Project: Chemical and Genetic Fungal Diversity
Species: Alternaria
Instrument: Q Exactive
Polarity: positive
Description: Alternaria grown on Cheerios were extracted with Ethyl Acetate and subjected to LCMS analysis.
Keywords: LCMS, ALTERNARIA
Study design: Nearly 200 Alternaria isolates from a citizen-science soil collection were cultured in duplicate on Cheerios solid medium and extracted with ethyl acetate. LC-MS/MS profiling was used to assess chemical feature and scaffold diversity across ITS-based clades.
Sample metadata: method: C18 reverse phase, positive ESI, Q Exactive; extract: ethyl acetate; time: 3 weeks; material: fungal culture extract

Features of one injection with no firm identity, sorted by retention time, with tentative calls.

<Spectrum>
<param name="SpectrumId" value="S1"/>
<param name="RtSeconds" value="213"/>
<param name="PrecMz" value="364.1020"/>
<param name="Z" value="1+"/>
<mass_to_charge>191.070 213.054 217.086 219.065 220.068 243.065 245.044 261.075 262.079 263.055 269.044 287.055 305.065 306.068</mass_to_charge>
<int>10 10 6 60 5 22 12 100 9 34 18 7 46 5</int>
<assignment>"C11H11O3+" "C13H9O3+" "C13H13O3+" "C12H11O4+" "" "C14H11O4+" "C13H9O5+" "C14H13O5+" "" "C13H11O6+" "C15H9O5+" "C15H11O6+" "C15H13O7+" ""</assignment>
</Spectrum>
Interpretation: Best ion formula, uncertain: C17H18NO8+.

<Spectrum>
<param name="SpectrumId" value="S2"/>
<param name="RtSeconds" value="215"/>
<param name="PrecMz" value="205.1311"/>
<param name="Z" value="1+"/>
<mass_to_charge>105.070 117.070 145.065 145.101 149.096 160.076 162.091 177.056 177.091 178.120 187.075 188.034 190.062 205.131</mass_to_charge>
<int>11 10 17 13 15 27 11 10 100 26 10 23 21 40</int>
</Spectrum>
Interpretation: Best ion formula, uncertain: C10H18N2NaO+. A better scan would help confirm this.

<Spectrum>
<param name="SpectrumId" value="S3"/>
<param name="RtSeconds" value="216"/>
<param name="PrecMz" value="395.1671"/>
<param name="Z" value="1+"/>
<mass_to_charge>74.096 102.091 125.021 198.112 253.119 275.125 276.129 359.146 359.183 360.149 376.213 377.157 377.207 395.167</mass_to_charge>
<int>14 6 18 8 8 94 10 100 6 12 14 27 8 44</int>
<assignment>"" "" "C4H6NaO3+" "" "" "C14H20NaO4+" "" "" "" "" "" "C18H26NaO7+" "" "C18H28NaO8+ (precursor)"</assignment>
</Spectrum>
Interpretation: C18H28NaO8+; most likely C18H28O8 as [M+Na]+. No structure assigned.

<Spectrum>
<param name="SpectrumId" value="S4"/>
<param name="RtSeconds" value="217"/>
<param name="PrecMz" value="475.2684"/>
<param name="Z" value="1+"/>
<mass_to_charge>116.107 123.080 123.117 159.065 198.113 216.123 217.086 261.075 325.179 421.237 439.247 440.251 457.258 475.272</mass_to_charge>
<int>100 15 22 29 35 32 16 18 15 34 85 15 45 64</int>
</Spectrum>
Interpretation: Neutral losses: H2O to 457.258, 2 H2O to 439.247, 3 H2O to 421.237. Fragments with one fitting formula: 159.065 C7H11O4+, 123.117 C9H15+, 123.080 C8H11O+, 116.107 C6H14NO+. Formula: undetermined. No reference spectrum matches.

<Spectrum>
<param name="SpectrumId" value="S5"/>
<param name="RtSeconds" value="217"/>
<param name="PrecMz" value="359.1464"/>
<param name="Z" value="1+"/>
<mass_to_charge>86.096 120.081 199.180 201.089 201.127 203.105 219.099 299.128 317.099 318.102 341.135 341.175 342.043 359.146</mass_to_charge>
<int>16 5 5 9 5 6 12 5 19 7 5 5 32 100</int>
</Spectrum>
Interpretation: Neutral losses: H2O to 341.135, C3H6 to 317.099. Fragments with one fitting formula: 120.081 C8H10N+, 86.096 C5H12N+. Formula: undetermined. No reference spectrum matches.

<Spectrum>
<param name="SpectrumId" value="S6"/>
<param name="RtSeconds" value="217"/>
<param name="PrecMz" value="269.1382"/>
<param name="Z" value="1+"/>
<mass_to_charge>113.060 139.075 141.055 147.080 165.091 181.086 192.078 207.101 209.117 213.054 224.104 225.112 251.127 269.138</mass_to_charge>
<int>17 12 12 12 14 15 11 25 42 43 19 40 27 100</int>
<assignment>"C6H9O2+" "C8H11O2+" "C7H9O3+" "C10H11O+" "C10H13O2+" "C10H13O3+" "C11H12O3+•" "C12H15O3+" "C12H17O3+" "" "C12H16O4+•" "C12H17O4+" "C14H19O4+" "C14H21O5+ (precursor)"</assignment>
</Spectrum>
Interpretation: The ion is C14H21O5+.

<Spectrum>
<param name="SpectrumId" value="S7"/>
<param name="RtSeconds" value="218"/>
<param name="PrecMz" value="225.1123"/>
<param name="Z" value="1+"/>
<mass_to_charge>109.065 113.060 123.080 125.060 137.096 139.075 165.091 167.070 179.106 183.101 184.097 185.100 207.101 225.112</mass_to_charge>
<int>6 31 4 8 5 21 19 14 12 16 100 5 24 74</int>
<assignment>"C7H9O+" "C6H9O2+" "C8H11O+" "C7H9O2+" "C9H13O+" "C8H11O2+" "C10H13O2+" "C9H11O3+" "C11H15O2+" "C10H15O3+" "" "" "C12H15O3+" "C12H17O4+ (precursor)"</assignment>
</Spectrum>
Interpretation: C12H17O4+; most likely C12H16O4 as [M+H]+. No structure assigned.

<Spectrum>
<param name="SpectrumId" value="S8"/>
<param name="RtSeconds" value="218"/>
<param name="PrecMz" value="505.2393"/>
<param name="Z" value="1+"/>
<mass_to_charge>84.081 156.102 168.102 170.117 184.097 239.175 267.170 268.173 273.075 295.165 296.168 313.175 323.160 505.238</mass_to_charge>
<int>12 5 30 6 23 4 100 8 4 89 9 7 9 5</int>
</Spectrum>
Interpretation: Fragments with one fitting formula: 170.117 C9H16NO2+, 84.081 C5H10N+. Formula: undetermined. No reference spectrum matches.

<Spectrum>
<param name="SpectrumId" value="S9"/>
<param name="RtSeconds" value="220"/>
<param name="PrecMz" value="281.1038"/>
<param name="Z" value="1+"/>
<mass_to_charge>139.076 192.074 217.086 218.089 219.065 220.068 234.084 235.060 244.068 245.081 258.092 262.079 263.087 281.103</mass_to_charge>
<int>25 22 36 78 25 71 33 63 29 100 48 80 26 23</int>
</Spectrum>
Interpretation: Best ion formula, uncertain: C14H17O6+. Some main peaks are unassigned, so the spectrum may be mixed.

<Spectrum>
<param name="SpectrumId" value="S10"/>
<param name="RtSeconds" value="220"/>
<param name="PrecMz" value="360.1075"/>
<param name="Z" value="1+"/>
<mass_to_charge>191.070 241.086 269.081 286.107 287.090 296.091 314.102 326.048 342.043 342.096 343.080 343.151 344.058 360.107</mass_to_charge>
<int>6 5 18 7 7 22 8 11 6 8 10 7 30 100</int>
<assignment>"C11H11O3+" "C15H13O3+" "C16H13O4+" "C16H16NO4+" "" "C17H14NO4+" "C17H16NO5+" "" "" "C18H16NO6+" "C18H15O7+" "" "" "C18H18NO7+ (precursor)"</assignment>
</Spectrum>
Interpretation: C18H18NO7+; most likely C18H17NO7 as [M+H]+. No structure assigned.

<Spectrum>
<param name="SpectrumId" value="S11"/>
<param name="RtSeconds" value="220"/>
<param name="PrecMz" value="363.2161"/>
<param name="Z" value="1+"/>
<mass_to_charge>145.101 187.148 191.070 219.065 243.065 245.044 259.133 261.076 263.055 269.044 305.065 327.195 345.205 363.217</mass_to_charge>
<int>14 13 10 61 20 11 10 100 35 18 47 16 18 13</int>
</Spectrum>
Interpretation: C21H31O5+; most likely C21H30O5 as [M+H]+. No structure assigned. Some main peaks are unassigned, so the spectrum may be mixed.

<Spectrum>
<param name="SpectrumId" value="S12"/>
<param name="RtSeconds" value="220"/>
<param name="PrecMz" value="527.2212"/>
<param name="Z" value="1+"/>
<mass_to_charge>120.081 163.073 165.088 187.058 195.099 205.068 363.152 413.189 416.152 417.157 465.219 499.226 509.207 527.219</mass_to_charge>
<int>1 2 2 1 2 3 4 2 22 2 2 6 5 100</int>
<assignment>"C8H10N+" "C8H12NaO2+" "C8H14NaO2+" "C6H12NaO5+" "C9H16NaO3+" "C6H14NaO6+" "C16H24N2NaO6+" "C17H30N2NaO8+" "C16H27NNaO10+" "" "C21H34N2NaO8+" "C21H36N2NaO10+" "" "C22H36N2NaO11+ (precursor)"</assignment>
</Spectrum>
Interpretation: Best ion formula, uncertain: C22H36N2NaO11+.

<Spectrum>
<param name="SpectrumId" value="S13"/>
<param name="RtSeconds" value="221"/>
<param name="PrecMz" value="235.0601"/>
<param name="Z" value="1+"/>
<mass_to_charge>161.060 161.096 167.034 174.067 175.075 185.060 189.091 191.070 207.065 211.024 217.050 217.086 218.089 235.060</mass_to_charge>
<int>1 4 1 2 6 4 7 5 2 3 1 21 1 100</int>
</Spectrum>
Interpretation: The ion is C12H11O5+. May be an in-source fragment.

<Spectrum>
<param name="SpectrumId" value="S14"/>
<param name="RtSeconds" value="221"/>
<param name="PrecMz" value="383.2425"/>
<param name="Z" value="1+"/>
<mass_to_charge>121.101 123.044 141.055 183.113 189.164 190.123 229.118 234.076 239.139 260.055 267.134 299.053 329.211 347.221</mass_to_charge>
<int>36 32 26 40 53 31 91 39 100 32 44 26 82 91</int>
<assignment>"" "C7H7O2+" "C7H9O3+" "" "C14H21+" "" "" "" "" "" "" "" "C21H29O3+" "C21H31O4+"</assignment>
</Spectrum>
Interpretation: C21H35O6+; most likely C21H34O6 as [M+H]+. No structure assigned. Class: Prenol lipids.

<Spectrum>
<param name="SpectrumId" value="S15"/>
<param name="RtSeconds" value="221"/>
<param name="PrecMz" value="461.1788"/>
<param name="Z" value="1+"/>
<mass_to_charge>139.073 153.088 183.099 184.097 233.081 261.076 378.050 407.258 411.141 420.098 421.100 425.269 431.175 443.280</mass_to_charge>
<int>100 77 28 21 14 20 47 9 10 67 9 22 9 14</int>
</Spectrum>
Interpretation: Formula: undetermined. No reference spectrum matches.

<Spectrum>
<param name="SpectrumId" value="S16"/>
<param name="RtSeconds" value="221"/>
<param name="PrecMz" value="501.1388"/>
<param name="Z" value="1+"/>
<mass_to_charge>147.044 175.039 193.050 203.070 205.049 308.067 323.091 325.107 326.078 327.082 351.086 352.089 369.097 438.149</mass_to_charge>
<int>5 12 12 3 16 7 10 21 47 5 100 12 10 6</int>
<assignment>"C9H7O2+" "C10H7O3+" "C10H9O4+" "" "C11H9O4+" "" "C19H15O5+" "C19H17O5+" "C18H14O6+•" "" "C20H15O6+" "" "C20H17O7+" ""</assignment>
</Spectrum>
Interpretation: C25H25O11+; most likely C25H24O11 as [M+H]+. No structure assigned.

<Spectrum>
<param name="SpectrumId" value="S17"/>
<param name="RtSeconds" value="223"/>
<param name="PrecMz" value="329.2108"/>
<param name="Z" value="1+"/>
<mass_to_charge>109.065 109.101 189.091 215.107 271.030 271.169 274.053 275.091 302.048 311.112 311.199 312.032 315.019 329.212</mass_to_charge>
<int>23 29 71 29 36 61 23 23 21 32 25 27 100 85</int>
<assignment>"C7H9O+" "C8H13+" "C12H13O2+" "C14H15O2+" "" "C18H23O2+" "" "" "" "" "C21H27O2+" "" "" "C21H29O3+ (precursor)"</assignment>
</Spectrum>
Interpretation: The ion is C21H29O3+.

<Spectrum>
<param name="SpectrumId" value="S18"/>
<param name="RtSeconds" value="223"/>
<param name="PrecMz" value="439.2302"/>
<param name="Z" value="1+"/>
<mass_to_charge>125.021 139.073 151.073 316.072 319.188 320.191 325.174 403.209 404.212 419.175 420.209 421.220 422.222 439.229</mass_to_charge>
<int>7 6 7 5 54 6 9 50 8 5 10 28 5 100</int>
<assignment>"C4H6NaO3+" "C6H12NaO2+" "C7H12NaO2+" "" "C17H28NaO4+" "" "" "" "" "" "" "C21H34NaO7+" "" "C21H36NaO8+ (precursor)"</assignment>
</Spectrum>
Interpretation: C21H36NaO8+; most likely C21H36O8 as [M+Na]+. No structure assigned.
Candidates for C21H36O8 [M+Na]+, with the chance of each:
12% CC1CC2(CO2)C(O)C(C)C(O)C(C)C(=O)OC(C(C)O)C(C)C(O)C(C)C1=O
4% CCC1OC(=O)C(C)C(O)C(C)C(=O)C(C)(O)CC(C)C(=O)C(C)C(O)C1(C)O (in silico)
84% not listed

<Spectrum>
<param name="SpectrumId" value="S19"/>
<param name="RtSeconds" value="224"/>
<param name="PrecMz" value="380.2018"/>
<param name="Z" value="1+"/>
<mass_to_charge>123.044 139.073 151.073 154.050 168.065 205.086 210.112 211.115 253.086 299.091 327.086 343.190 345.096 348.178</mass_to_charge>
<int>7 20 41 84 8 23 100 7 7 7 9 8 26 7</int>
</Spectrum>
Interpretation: Fragments with one fitting formula: 168.065 C8H10NO3+, 154.050 C7H8NO3+, 123.044 C7H7O2+. Formula: undetermined. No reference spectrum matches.

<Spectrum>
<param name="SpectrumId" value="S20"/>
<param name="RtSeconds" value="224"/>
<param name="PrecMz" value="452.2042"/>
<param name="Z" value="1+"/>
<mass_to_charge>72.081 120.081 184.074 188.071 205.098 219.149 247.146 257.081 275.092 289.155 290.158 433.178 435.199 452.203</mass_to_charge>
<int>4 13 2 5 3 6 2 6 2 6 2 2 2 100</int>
<assignment>"C4H10N+" "C8H10N+" "C10H11NNaO+" "C11H10NO2+" "" "" "" "C15H13O4+" "C15H15O5+" "" "" "" "" "C24H31NNaO6+ (precursor)"</assignment>
</Spectrum>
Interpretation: Best ion formula, uncertain: C24H31NNaO6+.

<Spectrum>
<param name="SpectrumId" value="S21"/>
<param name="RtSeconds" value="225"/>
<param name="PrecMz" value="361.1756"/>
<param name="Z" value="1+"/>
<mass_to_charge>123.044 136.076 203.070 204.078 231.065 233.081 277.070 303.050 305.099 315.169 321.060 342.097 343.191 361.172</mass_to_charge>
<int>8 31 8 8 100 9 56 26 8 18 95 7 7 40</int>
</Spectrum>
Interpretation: Best ion formula, uncertain: C19H25N2O5+. A better scan would help confirm this.

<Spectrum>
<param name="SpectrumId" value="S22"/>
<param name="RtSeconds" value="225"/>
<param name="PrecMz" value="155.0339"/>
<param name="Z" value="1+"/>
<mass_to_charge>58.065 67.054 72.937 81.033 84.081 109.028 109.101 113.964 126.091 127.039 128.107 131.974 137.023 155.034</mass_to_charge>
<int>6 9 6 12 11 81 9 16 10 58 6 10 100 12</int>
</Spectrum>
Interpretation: Neutral losses: H2O to 137.023, CO to 127.039, CH2O2 to 109.028, C2H2O3 to 81.033. Fragments with one fitting formula: 127.039 C6H7O3+, 109.028 C6H5O2+, 81.033 C5H5O+, 67.054 C5H7+. Formula: undetermined. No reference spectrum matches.

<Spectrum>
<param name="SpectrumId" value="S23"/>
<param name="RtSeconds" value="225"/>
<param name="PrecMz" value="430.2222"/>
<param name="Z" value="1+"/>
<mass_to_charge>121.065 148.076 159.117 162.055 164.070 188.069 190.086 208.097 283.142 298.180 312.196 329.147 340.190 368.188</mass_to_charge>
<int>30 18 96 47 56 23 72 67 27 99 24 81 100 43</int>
<assignment>"C8H9O+" "C9H10NO+" "C12H15+" "C9H8NO2+" "C9H10NO2+" "" "C11H12NO2+" "C11H14NO3+" "C14H21NO5+•" "C19H24NO2+" "C20H26NO2+" "" "C21H26NO3+" ""</assignment>
</Spectrum>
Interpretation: C24H32NO6+; most likely C24H31NO6 as [M+H]+. No structure assigned.

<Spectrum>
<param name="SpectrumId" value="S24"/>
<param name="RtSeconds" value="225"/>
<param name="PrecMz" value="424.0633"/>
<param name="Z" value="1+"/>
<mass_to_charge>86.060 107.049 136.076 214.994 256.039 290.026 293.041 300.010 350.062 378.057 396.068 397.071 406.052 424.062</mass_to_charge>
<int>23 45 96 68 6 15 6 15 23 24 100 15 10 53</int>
<assignment>"C4H8NO+" "C7H7O+" "C8H10NO+" "" "C9H10N3O4S+" "C9H12N3O4S2+" "C13H13N2O2S2+" "C10H10N3O4S2+" "C15H16N3O3S2+" "C16H16N3O4S2+" "C16H18N3O5S2+" "" "C17H16N3O5S2+" "C17H18N3O6S2+ (precursor)"</assignment>
</Spectrum>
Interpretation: C17H18N3O6S2+; most likely C17H17N3O6S2 as [M+H]+. No structure assigned.

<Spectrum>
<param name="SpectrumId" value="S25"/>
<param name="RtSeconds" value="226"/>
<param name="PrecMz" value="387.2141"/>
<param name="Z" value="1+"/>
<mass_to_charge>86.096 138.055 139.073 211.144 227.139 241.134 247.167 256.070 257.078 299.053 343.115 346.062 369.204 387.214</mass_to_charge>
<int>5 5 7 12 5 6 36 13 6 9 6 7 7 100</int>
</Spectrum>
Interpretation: Neutral losses: H2O to 369.204. Fragments with one fitting formula: 138.055 C7H8NO2+, 86.096 C5H12N+. Formula: undetermined. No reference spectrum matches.

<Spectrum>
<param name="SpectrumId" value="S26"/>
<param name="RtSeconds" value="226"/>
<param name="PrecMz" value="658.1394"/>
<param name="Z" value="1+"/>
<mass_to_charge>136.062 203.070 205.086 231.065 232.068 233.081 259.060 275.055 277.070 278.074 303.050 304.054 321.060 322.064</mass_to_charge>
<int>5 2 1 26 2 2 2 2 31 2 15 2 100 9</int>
<assignment>"" "" "" "C13H11O4+" "" "" "" "" "C14H13O6+" "" "C15H11O7+" "" "C15H13O8+" ""</assignment>
</Spectrum>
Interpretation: Best ion formula, uncertain: C30H28NO16+. Another ion of the same compound would help confirm this.

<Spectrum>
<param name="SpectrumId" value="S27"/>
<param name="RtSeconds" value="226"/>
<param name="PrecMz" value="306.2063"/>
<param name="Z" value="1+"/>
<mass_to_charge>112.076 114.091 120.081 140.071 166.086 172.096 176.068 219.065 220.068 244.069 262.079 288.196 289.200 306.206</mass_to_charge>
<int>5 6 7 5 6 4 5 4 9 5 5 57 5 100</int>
<assignment>"C6H10NO+" "C6H12NO+" "C8H10N+" "C7H10NO2+" "C9H12NO2+" "C8H14NO3+" "" "" "" "" "" "C18H26NO2+" "" "C18H28NO3+ (precursor)"</assignment>
</Spectrum>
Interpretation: C18H28NO3+; most likely C18H27NO3 as [M+H]+. No structure assigned.

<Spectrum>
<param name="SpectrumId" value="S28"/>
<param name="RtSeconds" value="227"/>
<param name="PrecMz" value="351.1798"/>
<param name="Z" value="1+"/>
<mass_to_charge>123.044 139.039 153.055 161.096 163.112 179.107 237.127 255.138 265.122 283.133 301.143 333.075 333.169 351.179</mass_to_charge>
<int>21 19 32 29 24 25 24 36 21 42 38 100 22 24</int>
<assignment>"C7H7O2+" "C7H7O3+" "C8H9O3+" "C11H13O+" "C11H15O+" "C11H15O2+" "C17H17O+" "C17H19O2+" "C18H17O2+" "C18H19O3+" "C18H21O4+" "" "C19H25O5+" "C19H27O6+ (precursor)"</assignment>
</Spectrum>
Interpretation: C19H27O6+; most likely C19H26O6 as [M+H]+. No structure assigned.
Candidates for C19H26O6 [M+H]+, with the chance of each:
7% COC(=O)C(C)=CCCC(C)=CCC1(CC(=O)O)CC(=O)CCC1=O
3% C=C(CCC(=O)O)C1CCC2(C)OC3=C(CC12)C(=O)C(OC)CC3O (in silico)
90% not listed

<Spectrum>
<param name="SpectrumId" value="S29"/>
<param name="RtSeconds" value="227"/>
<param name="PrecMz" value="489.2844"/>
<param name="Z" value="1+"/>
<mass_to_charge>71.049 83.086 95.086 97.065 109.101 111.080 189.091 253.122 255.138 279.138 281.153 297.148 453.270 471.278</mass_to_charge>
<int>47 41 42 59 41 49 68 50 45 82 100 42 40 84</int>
<assignment>"C4H7O+" "C6H11+" "C7H11+" "C6H9O+" "C8H13+" "C7H11O+" "C12H13O2+" "C17H17O2+" "C17H19O2+" "" "C19H21O2+" "C19H21O3+" "" ""</assignment>
</Spectrum>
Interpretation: Best ion formula, uncertain: C28H41O7+.
Candidates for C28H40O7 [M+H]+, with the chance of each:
10% CC(C1CC2(C)OC2(C)C(O)O1)C1(O)CCC2C3C4OC4C4(O)CC=CC(=O)C4(C)C3CCC21C
9% 14alpha-Hydroxyixocarpanolide, CC1CC(C(C)(O)C2CCC3(O)C4C5OC5C5(O)CC=CC(=O)C5(C)C4CCC23C)OC(=O)C1C
81% not listed
